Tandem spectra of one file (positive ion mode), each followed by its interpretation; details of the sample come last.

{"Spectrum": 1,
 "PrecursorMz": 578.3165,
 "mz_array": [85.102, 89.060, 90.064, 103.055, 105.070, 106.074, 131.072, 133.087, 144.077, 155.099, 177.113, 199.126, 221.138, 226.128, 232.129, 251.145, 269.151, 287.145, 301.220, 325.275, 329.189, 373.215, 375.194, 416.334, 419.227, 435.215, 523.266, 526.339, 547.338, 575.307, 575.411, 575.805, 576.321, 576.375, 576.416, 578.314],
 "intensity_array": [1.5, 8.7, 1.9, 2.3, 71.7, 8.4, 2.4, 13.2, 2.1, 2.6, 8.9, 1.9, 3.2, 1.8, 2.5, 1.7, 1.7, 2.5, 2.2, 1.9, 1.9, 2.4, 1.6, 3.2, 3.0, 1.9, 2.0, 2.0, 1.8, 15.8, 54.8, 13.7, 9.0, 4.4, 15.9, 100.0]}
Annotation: By mass alone: 105.070 C8H9+, 89.060 C4H9O2+. No confident formula. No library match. It comes off at 394 s.

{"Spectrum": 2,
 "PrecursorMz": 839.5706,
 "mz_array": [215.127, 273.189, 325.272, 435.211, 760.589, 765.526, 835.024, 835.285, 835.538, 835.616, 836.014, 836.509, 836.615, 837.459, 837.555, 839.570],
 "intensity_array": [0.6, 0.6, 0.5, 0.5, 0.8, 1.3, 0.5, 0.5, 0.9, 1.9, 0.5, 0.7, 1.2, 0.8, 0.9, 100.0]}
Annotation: Best ion formula, uncertain: C41H84NaO15+. This ion alone may not settle the call. It comes off at 394 s.

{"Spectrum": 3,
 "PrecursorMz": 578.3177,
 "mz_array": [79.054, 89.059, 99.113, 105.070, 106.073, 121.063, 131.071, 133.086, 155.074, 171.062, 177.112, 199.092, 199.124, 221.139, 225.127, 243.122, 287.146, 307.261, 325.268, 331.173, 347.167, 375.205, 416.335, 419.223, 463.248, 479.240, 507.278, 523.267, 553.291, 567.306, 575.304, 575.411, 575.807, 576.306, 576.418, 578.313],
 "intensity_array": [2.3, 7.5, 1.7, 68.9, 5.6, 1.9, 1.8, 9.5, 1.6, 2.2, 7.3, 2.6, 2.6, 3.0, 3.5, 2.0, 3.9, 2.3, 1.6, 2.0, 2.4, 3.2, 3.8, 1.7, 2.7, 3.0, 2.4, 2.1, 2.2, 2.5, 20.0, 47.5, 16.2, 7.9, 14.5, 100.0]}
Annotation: By mass alone: 105.070 C8H9+, 89.059 C4H9O2+. No confident formula. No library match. It comes off at 395 s.

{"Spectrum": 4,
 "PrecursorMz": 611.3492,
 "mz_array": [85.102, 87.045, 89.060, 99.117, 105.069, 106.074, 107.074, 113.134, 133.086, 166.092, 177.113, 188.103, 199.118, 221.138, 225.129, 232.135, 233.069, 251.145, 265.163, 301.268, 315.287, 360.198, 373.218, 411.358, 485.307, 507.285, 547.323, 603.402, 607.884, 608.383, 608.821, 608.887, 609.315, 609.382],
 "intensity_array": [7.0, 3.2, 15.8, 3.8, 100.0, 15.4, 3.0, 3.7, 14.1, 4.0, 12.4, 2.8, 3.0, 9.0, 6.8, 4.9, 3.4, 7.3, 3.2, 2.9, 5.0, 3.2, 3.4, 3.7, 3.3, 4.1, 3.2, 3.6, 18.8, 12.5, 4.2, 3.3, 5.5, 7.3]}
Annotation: By mass alone: 105.069 C8H9+, 89.060 C4H9O2+. No confident formula. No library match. It comes off at 395 s.

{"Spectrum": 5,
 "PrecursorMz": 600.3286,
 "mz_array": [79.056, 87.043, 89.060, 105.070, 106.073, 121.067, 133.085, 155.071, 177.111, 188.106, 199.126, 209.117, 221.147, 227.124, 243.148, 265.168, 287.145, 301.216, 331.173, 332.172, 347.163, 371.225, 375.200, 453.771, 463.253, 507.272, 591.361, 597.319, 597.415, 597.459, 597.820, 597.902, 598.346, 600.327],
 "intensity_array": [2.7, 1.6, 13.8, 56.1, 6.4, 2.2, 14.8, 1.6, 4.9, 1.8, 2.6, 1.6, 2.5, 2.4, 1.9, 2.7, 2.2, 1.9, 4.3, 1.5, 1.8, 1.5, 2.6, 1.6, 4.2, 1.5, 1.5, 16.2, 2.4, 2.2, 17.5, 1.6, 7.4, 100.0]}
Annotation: By mass alone: 105.070 C8H9+, 89.060 C4H9O2+. No confident formula. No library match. It comes off at 395 s.

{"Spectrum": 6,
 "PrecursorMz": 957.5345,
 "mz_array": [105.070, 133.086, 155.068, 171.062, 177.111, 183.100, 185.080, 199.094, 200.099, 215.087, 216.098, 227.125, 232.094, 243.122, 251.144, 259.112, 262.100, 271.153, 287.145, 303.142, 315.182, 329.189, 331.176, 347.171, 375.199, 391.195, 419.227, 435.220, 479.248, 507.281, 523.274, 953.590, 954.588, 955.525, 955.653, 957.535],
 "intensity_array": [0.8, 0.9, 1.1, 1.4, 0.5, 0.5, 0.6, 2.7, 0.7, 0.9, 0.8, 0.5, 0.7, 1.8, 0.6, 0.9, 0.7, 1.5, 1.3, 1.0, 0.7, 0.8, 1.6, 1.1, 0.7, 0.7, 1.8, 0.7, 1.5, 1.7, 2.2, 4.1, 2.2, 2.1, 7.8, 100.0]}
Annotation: By mass alone: 105.070 C8H9+. No confident formula. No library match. It comes off at 397 s.

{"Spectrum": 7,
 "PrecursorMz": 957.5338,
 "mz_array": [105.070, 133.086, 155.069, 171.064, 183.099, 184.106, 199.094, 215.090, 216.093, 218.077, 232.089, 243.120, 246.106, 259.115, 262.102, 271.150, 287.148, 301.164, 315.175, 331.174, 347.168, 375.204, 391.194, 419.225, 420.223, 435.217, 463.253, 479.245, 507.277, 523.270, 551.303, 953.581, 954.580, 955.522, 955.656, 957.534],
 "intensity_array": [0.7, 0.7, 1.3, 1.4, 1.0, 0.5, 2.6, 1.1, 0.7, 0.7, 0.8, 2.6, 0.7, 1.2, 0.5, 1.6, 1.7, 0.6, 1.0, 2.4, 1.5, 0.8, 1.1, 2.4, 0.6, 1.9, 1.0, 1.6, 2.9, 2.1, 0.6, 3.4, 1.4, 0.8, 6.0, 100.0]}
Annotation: By mass alone: 105.070 C8H9+. No confident formula. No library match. It comes off at 398 s.

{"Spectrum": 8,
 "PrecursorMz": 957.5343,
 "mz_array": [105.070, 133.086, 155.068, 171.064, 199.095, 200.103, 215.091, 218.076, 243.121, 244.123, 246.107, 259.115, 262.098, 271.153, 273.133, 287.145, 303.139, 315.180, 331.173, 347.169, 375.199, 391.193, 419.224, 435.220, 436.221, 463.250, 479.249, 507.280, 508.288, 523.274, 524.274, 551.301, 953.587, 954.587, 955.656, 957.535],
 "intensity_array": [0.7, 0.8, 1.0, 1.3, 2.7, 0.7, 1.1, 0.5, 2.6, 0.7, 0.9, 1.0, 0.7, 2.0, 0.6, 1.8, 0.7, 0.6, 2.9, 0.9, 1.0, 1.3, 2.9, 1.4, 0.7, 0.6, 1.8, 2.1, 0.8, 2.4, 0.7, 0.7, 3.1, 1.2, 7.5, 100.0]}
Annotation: By mass alone: 105.070 C8H9+. No confident formula. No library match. It comes off at 399 s.

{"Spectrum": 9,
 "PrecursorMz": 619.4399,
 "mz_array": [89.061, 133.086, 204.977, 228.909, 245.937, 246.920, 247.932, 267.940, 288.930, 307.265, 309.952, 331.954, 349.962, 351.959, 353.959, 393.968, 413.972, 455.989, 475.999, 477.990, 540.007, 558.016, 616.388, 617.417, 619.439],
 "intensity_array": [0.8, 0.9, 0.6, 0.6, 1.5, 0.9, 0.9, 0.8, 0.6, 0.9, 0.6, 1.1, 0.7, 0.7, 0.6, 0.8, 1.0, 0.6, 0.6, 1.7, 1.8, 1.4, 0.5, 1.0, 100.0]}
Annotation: Ion formula C31H64NaO10+; adduct and structure open. This ion alone may not settle the call. It comes off at 399 s.

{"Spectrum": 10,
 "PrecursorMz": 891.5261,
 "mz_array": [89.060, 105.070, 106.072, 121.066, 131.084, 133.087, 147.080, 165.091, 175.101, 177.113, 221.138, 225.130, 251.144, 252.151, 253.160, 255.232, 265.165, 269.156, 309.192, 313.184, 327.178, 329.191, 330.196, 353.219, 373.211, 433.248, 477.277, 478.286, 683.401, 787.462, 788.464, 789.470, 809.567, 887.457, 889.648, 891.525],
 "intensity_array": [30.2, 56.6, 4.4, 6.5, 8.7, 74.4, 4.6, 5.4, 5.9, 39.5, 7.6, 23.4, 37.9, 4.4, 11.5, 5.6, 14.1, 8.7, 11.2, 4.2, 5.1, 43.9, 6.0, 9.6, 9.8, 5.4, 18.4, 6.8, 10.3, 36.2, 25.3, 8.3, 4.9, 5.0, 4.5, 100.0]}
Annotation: By mass alone: 105.070 C8H9+, 89.060 C4H9O2+. No confident formula. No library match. It comes off at 399 s.

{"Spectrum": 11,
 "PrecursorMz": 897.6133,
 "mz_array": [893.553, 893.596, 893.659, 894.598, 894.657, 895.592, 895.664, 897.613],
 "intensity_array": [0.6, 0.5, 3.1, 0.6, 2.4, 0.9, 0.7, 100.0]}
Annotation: Best ion formula, uncertain: C44H90NaO16+. This ion alone may not settle the call. It comes off at 408 s.

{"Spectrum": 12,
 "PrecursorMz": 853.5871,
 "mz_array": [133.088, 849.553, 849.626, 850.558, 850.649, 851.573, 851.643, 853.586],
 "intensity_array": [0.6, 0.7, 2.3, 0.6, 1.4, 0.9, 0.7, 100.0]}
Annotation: Best ion formula, uncertain: C42H86NaO15+. This ion alone may not settle the call. It comes off at 409 s.

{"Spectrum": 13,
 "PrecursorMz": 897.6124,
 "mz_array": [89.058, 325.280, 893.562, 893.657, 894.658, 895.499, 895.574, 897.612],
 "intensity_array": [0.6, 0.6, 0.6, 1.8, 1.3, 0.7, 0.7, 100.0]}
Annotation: Best ion formula, uncertain: C44H90NaO16+. This ion alone may not settle the call. It comes off at 409 s.

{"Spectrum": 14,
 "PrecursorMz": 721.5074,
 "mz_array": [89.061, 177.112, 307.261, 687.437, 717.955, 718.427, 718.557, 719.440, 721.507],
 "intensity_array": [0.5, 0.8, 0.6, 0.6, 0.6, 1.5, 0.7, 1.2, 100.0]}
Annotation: Best ion formula, uncertain: C36H74NaO12+. This ion alone may not settle the call. It comes off at 410 s.

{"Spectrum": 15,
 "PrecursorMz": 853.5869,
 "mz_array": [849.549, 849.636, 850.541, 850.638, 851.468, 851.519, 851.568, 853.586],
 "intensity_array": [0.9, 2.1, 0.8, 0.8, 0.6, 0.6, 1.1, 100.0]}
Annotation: Best ion formula, uncertain: C42H86NaO15+. This ion alone may not settle the call. It comes off at 410 s.

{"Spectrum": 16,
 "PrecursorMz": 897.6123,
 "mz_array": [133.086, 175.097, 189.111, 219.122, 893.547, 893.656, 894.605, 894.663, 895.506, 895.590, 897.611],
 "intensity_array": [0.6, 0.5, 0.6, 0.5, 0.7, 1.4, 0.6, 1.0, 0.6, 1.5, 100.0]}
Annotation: Best ion formula, uncertain: C44H90NaO16+. This ion alone may not settle the call. It comes off at 410 s.
